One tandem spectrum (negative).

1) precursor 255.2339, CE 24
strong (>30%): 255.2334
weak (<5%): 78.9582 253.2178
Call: The ion is C16H31O2-. It comes off at 1 s.

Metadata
Sample origin: Homo sapiens
Instrument: Thermo Q Exactive Orbitrap
Genotype: IFITM3 overexpression
Strain: THP1
Material: cultured cells
Sample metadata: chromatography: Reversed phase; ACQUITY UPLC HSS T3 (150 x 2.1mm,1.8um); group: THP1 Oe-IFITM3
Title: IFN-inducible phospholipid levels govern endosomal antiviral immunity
